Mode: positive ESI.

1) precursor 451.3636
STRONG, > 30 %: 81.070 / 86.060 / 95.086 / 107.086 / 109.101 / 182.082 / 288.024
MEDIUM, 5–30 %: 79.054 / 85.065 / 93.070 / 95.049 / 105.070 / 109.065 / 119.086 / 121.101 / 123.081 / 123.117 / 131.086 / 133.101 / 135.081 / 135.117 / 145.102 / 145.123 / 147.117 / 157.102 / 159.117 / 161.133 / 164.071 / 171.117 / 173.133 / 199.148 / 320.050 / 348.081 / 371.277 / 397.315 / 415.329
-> Tentative composition C24H51O7+. Another ion of the same compound would help confirm this. Estimated probability 0.85. tR 8.2 min.
Peak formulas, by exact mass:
- 79.054 C6H7+
- 81.070 C6H9+
- 85.065 C5H9O+
- 93.070 C7H9+
- 95.049 C6H7O+
- 95.086 C7H11+
- 105.070 C8H9+
- 107.086 C8H11+
- 109.065 C7H9O+
- 109.101 C8H13+
- 119.086 C9H11+
- 121.101 C9H13+
- 123.081 C8H11O+
- 123.117 C9H15+
- 131.086 C10H11+
- 135.081 C9H11O+
- 135.117 C10H15+
- 145.102 C11H13+
- 145.123 C8H17O2+
- 147.117 C11H15+
- 157.102 C12H13+
- 159.117 C12H15+
- 161.133 C12H17+
- 171.117 C13H15+
- 173.133 C13H17+
- 199.148 C15H19+

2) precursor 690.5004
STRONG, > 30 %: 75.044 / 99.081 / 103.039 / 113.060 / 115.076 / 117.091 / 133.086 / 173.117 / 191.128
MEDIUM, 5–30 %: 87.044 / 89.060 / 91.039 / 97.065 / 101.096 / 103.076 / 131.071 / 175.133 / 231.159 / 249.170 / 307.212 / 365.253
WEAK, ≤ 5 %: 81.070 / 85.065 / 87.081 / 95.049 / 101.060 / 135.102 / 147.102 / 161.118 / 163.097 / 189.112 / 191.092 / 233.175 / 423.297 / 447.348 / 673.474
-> Ion C33H72NO13+, likely [M+NH4]+ of C33H68O13; structure open. Estimated probability 0.84. tR 8.2 min.
Peak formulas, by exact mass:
- 75.044 C3H7O2+
- 87.044 C4H7O2+
- 89.060 C4H9O2+
- 91.039 C3H7O3+
- 97.065 C6H9O+
- 99.081 C6H11O+
- 101.060 C5H9O2+
- 101.096 C6H13O+
- 103.039 C4H7O3+
- 103.076 C5H11O2+
- 113.060 C6H9O2+
- 115.076 C6H11O2+
- 117.091 C6H13O2+
- 131.071 C6H11O3+
- 173.117 C9H17O3+
- 175.133 C9H19O3+
- 191.128 C9H19O4+
- 231.159 C12H23O4+
- 233.175 C12H25O4+
- 249.170 C12H25O5+
- 307.212 C15H31O6+
- 365.253 C18H37O7+

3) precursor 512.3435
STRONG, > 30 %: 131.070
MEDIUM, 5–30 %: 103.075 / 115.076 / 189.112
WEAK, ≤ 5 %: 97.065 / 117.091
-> Tentative composition C24H50NO10+. Estimated probability 0.59. tR 8.1 min.
Peak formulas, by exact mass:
- 103.075 C5H11O2+
- 115.076 C6H11O2+
- 117.091 C6H13O2+
- 131.070 C6H11O3+
- 189.112 C9H17O4+

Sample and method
Source given for the study: environmental samples
Mass spectrometer: Q Exactive
Material: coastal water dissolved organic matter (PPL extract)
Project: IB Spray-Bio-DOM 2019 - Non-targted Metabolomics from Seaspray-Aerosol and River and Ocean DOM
